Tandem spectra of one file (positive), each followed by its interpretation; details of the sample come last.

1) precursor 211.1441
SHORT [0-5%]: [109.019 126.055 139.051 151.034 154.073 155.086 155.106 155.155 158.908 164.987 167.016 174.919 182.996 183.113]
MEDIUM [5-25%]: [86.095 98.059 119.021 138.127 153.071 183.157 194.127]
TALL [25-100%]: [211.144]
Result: C11H19N2O2+; most likely C11H18N2O2 as [M+H]+. No structure assigned. RT = 54 s

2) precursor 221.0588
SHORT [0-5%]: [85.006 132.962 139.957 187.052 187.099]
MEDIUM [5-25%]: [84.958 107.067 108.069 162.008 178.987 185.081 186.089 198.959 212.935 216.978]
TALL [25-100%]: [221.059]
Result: Ion formula C10H10ClN4+; adduct and structure open. This scan alone may not settle the call. RT = 53 s

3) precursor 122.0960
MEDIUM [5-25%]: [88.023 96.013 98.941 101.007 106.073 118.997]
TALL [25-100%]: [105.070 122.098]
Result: Ion formula C8H12N+; adduct and structure open. This scan alone may not settle the call. Estimated probability 0.95. RT = 69 s.
Assigned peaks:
- 105.070 C8H9+

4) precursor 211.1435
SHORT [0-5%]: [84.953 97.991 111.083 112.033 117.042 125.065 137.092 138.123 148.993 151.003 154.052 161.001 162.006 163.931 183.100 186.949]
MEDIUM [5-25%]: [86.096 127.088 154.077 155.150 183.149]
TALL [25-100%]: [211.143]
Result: C11H19N2O2+; most likely C11H18N2O2 as [M+H]+. No structure assigned. RT = 82 s

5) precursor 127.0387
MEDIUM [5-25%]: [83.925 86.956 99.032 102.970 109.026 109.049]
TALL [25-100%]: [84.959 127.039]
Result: Reads as inorganic or metal-containing ion. Estimated probability 0.80. RT = 37 s

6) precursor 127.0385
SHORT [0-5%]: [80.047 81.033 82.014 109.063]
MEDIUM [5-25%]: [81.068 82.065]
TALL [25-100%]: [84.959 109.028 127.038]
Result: Ion formula C6H7O3+; adduct and structure open. RT = 70 s

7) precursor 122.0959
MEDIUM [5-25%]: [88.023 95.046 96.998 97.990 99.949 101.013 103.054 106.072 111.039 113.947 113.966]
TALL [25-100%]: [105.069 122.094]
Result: Ion formula C8H12N+; adduct and structure open. This scan alone may not settle the call. Estimated probability 0.93. RT = 47 s.
Assigned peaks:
- 105.069 C8H9+

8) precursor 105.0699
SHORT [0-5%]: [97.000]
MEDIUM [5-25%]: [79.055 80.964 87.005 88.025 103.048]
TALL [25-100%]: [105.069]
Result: Ion formula C8H9+; adduct and structure open. This scan alone may not settle the call. RT = 138 s

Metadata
MS platform: maXis
Study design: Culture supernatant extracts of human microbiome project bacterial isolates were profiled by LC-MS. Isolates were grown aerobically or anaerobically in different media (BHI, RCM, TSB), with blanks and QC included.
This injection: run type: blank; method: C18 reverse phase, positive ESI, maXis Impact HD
Data set: HMP cultures full set
Tags: bacteria, cultures, gut
MassIVE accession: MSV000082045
